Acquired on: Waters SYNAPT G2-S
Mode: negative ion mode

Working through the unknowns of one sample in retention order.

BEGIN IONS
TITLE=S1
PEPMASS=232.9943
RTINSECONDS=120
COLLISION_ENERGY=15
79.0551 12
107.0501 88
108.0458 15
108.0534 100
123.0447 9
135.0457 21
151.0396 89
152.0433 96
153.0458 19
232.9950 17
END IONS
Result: Tentative composition C8H7O6S-. What was isolated is the M+2 isotope of that ion. The spectrum may be mixed.

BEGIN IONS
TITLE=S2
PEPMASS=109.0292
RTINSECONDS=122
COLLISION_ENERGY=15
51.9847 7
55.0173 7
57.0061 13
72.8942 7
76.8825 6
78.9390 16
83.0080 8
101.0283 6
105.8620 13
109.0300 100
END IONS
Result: Tentative composition C6H5O2-. May be an in-source fragment.

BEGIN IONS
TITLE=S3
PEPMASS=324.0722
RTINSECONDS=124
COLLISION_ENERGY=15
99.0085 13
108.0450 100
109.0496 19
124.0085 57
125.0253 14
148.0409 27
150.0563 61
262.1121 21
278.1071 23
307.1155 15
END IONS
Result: Tentative composition C14H14NO8-. The call may need more than this one scan.

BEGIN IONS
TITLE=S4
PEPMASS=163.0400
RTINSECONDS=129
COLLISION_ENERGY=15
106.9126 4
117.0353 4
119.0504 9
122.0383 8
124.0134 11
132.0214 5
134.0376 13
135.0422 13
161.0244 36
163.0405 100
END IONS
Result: Ion formula C9H7O3-; adduct and structure open.

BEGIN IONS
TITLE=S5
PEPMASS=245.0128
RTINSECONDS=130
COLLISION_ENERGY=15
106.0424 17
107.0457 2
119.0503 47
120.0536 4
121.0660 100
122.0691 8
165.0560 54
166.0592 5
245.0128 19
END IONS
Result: Main product ions: 165.0560 C9H9O3-, 121.0660 C8H9O-. [M-H]- of C9H10O6S, probably 3-(3-Hydroxyphenyl)propionic acid sulfate, O=C(O)CCc1cccc(OS(=O)(=O)O)c1.
Structure candidates for C9H10O6S [M-H]-, most likely first: 3-(3-Hydroxyphenyl)propionic acid sulfate, O=C(O)CCc1cccc(OS(=O)(=O)O)c1 (0.82); not listed (0.18)

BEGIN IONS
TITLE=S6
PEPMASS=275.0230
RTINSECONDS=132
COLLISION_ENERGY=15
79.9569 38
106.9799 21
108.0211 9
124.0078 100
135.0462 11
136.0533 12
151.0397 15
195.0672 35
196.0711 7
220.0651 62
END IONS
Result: Tentative composition C10H11O7S-. A better scan would help confirm this. Some main peaks are unassigned, so the spectrum may be mixed.

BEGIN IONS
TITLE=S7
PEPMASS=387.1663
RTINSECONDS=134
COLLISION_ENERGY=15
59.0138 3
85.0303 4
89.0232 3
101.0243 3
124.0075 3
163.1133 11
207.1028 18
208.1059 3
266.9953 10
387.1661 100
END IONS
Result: Main product ions: 207.1028 C12H15O3-, 163.1133 C11H15O-, 101.0243 C4H5O3-, 89.0232 C3H5O3-, 85.0303 C4H5O2-, 59.0138 C2H3O2-. Tentatively 12:4+3O fatty acyl hexoside, O=C(O)CC1CCC(=O)C1CC=CCCOC1OC(CO)C(O)C(O)C1O or a related isomer (C18H28O9, [M-H]-).
Structure candidates for C18H28O9 [M-H]-, most likely first: 12:4+3O fatty acyl hexoside, O=C(O)CC1CCC(=O)C1CC=CCCOC1OC(CO)C(O)C(O)C1O (0.31); beta-Glucopyranosyl-11-hydroxyjasmonic acid, CC(C=CCC1C(=O)CCC1CC(=O)O)OC1OC(CO)C(O)C(O)C1O (0.10); O=C(O)CC1CCC(=O)C1CC=CCCOC1C(CO)OC(O)C(O)C1O (0.04); O=C(O)CC1CCC(=O)C1C=CCCCOC1OC(CO)C(O)C(O)C1O (0.03); not listed (0.52)

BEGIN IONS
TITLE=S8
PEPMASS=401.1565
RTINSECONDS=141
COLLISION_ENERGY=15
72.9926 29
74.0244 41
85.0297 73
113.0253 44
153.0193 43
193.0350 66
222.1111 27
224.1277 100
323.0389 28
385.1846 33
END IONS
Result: Tentative formulas, best first: C17H25N2O9- (82% of fragment height).

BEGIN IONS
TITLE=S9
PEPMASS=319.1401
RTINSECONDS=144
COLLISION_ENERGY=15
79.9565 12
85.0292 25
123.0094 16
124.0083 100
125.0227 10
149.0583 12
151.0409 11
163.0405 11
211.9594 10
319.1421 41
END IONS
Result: Tentative composition C14H23O8-. Some main peaks are unassigned, so the spectrum may be mixed.

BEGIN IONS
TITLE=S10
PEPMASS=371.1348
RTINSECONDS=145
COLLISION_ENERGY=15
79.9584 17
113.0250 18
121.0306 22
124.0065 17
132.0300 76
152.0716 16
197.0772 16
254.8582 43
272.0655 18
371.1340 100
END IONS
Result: Ion formula C17H23O9-; adduct and structure open. A better scan would help confirm this. Some main peaks are unassigned, so the spectrum may be mixed.

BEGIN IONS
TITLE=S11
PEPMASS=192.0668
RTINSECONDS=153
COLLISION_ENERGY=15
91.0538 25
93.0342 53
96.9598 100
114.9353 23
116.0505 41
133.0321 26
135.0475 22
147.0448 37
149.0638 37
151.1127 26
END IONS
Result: C10H10NO3-; most likely C10H11NO3 as [M-H]-. No structure assigned. Some main peaks are unassigned, so the spectrum may be mixed.

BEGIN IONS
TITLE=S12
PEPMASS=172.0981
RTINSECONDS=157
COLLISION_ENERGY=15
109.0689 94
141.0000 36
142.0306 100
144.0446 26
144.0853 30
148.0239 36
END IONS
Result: Tentative composition C8H14NO3-.

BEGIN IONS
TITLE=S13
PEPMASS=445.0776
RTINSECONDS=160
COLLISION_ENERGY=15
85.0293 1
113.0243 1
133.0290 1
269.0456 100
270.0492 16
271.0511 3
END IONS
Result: C21H17O11-; most likely C21H18O11 as [M-H]-. No structure assigned. Likely class: Flavonoids.
Structure candidates for C21H18O11 [M-H]-, most likely first: baicalin, O=C(O)C1OC(Oc2cc3oc(-c4ccccc4)cc(=O)c3c(O)c2O)C(O)C(O)C1O (0.15); apigenin-7-O-glucuronide, O=C(O)C1OC(Oc2cc(O)c3c(=O)cc(-c4ccc(O)cc4)oc3c2)C(O)C(O)C1O (0.08); O=C(O)C1OC(Oc2ccc(-c3coc4cc(O)cc(O)c4c3=O)cc2)C(O)C(O)C1O (0.07); O=C(O)C1OC(Oc2cc(O)c3c(=O)c(-c4ccc(O)cc4)coc3c2)C(O)C(O)C1O (0.03); not listed (0.67)

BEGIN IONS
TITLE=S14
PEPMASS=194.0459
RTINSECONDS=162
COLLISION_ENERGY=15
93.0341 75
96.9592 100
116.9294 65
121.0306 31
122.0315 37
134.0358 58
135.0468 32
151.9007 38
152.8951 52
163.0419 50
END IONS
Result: Assigned ions: 121.0306 C7H5O2-, 93.0341 C6H5O-. C9H8NO4-; most likely C9H9NO4 as [M-H]-. No structure assigned. Some main peaks are unassigned, so the spectrum may be mixed.

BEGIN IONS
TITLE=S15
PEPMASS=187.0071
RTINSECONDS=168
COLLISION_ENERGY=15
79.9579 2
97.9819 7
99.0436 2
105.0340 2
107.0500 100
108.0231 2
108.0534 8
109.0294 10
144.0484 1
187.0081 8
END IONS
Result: [M-H]- of C7H8O4S, probably p-Cresol sulfate, Cc1ccc(OS(=O)(=O)O)cc1.
Structure candidates for C7H8O4S [M-H]-, most likely first: p-Cresol sulfate, Cc1ccc(OS(=O)(=O)O)cc1 (0.83); not listed (0.17)
